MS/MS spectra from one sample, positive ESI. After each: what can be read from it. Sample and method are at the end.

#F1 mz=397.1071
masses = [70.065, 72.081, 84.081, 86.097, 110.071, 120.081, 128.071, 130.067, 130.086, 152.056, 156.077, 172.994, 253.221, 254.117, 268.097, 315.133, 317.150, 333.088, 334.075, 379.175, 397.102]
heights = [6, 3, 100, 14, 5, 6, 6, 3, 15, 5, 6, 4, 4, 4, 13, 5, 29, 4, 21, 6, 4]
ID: Mass differences fit SO3 to 317.150. Small ions: 128.071 C6H10NO2+, 120.081 C8H10N+, 110.071 C5H8N3+, 86.097 C5H12N+, 84.081 C5H10N+, 70.065 C4H8N+. Candidate ion formulas, none certain: C18H17N6O3S+ (83% of fragment height). Elutes at 2.8 min.

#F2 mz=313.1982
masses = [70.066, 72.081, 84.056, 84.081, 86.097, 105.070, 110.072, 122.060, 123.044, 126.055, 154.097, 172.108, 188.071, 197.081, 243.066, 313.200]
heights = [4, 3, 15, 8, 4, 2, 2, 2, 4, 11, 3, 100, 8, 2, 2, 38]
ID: Small ions: 172.108 C7H14N3O2+, 84.081 C5H10N+, 84.056 C3H6N3+. Candidate ion formulas, none certain: C13H25N6O3+ (80% of fragment height). Elutes at 2.8 min.

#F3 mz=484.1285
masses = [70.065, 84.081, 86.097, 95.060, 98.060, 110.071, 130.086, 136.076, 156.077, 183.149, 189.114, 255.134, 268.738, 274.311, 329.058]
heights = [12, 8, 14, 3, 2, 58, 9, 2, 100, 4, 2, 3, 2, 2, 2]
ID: Small ions: 156.077 C6H10N3O2+, 130.086 C6H12NO2+, 110.071 C5H8N3+, 86.097 C5H12N+, 84.081 C5H10N+, 70.065 C4H8N+. Elutes at 2.8 min.

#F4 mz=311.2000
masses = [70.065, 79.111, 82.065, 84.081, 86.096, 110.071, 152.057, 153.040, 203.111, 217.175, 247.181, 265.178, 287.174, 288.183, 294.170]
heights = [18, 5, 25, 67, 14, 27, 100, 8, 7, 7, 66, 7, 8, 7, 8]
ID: Small ions: 110.071 C5H8N3+, 86.096 C5H12N+, 84.081 C5H10N+, 82.065 C5H8N+, 70.065 C4H8N+. Elutes at 2.8 min.

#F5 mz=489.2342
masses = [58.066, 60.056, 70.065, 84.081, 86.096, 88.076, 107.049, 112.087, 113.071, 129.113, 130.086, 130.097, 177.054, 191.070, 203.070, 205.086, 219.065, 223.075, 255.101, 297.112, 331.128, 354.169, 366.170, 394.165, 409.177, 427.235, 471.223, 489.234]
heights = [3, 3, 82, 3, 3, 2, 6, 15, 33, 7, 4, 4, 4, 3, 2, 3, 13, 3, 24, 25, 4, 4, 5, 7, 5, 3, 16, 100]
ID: Mass differences fit H2O to 471.223. Candidate ion formulas, none certain: C24H33N4O7+ (100% of fragment height). If right, neutral C24H32N4O7, [M+H]+. Under C24H33N4O7+: assigned ions: 471.223 C24H31N4O6+, 409.177 C23H25N2O5+, 394.165 C23H24NO5+, 366.170 C22H24NO4+, 354.169 C21H24NO4+, 331.128 C17H19N2O5+, 297.112 C18H17O4+, 255.101 C16H15O3+, 219.065 C12H11O4+, 205.086 C12H13O3+, 177.054 C10H9O3+, 130.097 C5H12N3O+, 130.086 C6H12NO2+, 129.113 C5H13N4+, 113.071 C5H9N2O+, 112.087 C5H10N3+, 107.049 C7H7O+, 70.065 C4H8N+. Elutes at 2.8 min.

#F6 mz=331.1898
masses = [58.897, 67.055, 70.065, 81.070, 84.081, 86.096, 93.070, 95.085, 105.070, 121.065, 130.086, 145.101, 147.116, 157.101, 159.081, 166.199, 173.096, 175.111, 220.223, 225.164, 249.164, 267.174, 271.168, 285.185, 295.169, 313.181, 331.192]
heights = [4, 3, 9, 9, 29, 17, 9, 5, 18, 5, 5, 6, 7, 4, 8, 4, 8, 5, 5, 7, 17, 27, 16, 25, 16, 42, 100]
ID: Mass differences fit 2 H2O to 295.169, CH2O2 to 285.185, C2H4O2 to 271.168, CH2O2 + H2O to 267.174. Small ions: 157.101 C12H13+, 145.101 C11H13+, 121.065 C8H9O+, 105.070 C8H9+, 95.085 C7H11+, 93.070 C7H9+, 86.096 C5H12N+, 84.081 C5H10N+, 81.070 C6H9+, 70.065 C4H8N+, 67.055 C5H7+. Elutes at 2.8 min.

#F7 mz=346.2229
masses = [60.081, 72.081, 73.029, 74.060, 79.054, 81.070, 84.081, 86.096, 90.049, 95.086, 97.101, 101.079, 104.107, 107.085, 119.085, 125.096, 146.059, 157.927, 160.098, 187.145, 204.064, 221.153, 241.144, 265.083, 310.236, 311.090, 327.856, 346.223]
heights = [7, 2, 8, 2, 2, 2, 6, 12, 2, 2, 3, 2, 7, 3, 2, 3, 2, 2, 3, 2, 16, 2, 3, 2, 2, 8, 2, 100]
ann = ["C3H10N+", "C4H10N+", "C3H5O2+", "C3H8NO+", "C6H7+", "C6H9+", "C5H10N+", "C5H12N+", "", "C7H11+", "C7H13+", "", "C5H14NO+", "C8H11+", "C9H11+", "C8H13O+", "C9H8NO+", "", "C7H14NO3+", "", "", "C14H21O2+", "C13H21O4+", "", "", "", "", "C17H32NO6+ (precursor)"]
ID: Tentative composition C17H32NO6+. A better scan would help confirm this. Confidence 0.73. Elutes at 2.8 min.

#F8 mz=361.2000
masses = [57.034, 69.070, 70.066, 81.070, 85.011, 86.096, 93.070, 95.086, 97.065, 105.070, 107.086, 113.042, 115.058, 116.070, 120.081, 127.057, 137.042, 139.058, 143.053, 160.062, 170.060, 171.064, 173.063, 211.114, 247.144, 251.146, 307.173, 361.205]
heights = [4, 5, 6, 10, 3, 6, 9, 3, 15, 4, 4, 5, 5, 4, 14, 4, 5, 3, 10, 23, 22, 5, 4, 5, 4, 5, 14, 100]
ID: Small ions: 160.062 C7H6N5+, 120.081 C8H10N+, 116.070 C5H10NO2+, 107.086 C8H11+, 105.070 C8H9+, 97.065 C6H9O+, 95.086 C7H11+, 93.070 C7H9+, 86.096 C5H12N+, 81.070 C6H9+, 70.066 C4H8N+, 69.070 C5H9+, 57.034 C3H5O+. Elutes at 2.8 min.

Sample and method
Organism: Mus musculus
Instrument: Q Exactive
Study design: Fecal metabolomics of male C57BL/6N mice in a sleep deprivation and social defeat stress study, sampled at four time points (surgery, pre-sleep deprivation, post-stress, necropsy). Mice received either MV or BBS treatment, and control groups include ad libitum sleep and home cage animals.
Sample metadata: treatment: BBS (control); time: post stress; material: stool; strain: C57BL/6N; sleep: ad libitum; extract: methanol-water (1:1); latitude and longitude as deposited: 42.06 N, 87.67 W; method: C18 reverse phase, positive mode, Q Exactive
Study: ONR Primary - Stool
